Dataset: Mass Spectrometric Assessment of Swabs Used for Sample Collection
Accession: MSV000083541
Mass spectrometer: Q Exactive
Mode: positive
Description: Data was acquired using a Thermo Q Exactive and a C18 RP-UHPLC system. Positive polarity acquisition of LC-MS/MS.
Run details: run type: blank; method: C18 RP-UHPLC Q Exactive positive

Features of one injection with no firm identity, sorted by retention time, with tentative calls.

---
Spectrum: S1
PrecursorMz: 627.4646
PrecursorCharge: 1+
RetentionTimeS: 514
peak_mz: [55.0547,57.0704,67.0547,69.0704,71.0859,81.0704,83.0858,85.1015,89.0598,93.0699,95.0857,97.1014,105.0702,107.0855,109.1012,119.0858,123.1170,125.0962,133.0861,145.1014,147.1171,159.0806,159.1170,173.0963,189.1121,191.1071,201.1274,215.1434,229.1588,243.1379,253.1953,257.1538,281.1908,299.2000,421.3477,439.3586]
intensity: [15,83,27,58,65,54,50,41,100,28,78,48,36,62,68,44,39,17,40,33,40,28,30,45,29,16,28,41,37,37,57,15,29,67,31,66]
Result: Likely formula C39H62O6 ([M+H]+, ion C39H63O6+).
Chance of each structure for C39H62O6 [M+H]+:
- C=C(C)C1CCC2(C(=O)OCC)CCC3(C)C(CCC4C5(C)CCC(OC(=O)CC(C)(C)CC(=O)O)C(C)(C)C5CCC43C)C12: 0.08
- C=C(C)C1CCC2(C(=O)OCCC)CCC3(C)C(CCC4C5(C)CCC(OC(=O)CC(C)(C)C(=O)O)C(C)(C)C5CCC43C)C12: 0.06
- CC1(C)CCC2(C(=O)O)CCC3(C)C(=CCC4C5(C)CCC(OC(=O)CCCCCCCC(=O)O)C(C)(C)C5CCC43C)C2C1 (in silico): 0.04
- not listed: 0.82
Annotated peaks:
- 439.3586 = C30H47O2+
- 421.3477 = C30H45O+
- 299.2000 = C20H27O2+
- 281.1908 = C20H25O+
- 257.1538 = C17H21O2+
- 253.1953 = C19H25+
- 243.1379 = C16H19O2+
- 229.1588 = C16H21O+
- 215.1434 = C15H19O+
- 201.1274 = C14H17O+
- 191.1071 = C12H15O2+
- 189.1121 = C9H17O4+
- 173.0963 = C12H13O+
- 159.1170 = C12H15+
- 159.0806 = C11H11O+
- 147.1171 = C11H15+
- 145.1014 = C11H13+
- 123.1170 = C9H15+
- 119.0858 = C9H11+
- 109.1012 = C8H13+
- 107.0855 = C8H11+
- 105.0702 = C8H9+
- 97.1014 = C7H13+
- 95.0857 = C7H11+
- 93.0699 = C7H9+
- 85.1015 = C6H13+
- 83.0858 = C6H11+
- 81.0704 = C6H9+
- 71.0859 = C5H11+
- 69.0704 = C5H9+
- 67.0547 = C5H7+
- 57.0704 = C4H9+
- 55.0547 = C4H7+

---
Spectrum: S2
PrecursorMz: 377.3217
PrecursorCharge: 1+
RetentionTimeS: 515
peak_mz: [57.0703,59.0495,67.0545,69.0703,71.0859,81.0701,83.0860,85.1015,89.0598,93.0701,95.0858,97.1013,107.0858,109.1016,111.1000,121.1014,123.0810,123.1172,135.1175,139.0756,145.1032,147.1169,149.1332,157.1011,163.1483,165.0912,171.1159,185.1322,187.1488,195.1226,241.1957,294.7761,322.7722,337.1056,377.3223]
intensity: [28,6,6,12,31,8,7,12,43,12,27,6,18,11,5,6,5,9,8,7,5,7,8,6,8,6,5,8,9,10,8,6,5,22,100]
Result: Low-mass fragments fit 163.1483 C12H19+, 157.1011 C12H13+, 149.1332 C11H17+, 147.1169 C11H15+, 135.1175 C10H15+, 123.1172 C9H15+, 123.0810 C8H11O+, 109.1016 C8H13+, 107.0858 C8H11+, 97.1013 C7H13+, 95.0858 C7H11+, 93.0701 C7H9+, 89.0598 C4H9O2+, 85.1015 C6H13+, 83.0860 C6H11+, 81.0701 C6H9+, 71.0859 C5H11+, 69.0703 C5H9+, 67.0545 C5H7+, 59.0495 C3H7O+, 57.0703 C4H9+.

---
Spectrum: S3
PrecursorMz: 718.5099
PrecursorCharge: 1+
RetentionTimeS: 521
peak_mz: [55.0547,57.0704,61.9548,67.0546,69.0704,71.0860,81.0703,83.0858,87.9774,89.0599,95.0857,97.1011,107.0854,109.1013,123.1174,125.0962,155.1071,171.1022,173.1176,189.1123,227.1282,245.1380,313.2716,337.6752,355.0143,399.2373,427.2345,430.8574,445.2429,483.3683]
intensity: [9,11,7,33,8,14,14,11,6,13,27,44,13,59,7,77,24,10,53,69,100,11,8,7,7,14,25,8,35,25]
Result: Tentative composition C38H72NO11+.
Annotated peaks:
- 483.3683 = C28H51O6+
- 445.2429 = C22H37O9+
- 399.2373 = C21H35O7+
- 245.1380 = C12H21O5+
- 227.1282 = C12H19O4+
- 189.1123 = C9H17O4+
- 173.1176 = C9H17O3+
- 171.1022 = C9H15O3+
- 155.1071 = C9H15O2+
- 123.1174 = C9H15+
- 109.1013 = C8H13+
- 107.0854 = C8H11+
- 97.1011 = C7H13+
- 95.0857 = C7H11+
- 83.0858 = C6H11+
- 81.0703 = C6H9+
- 71.0860 = C5H11+
- 69.0704 = C5H9+
- 67.0546 = C5H7+
- 57.0704 = C4H9+
- 55.0547 = C4H7+
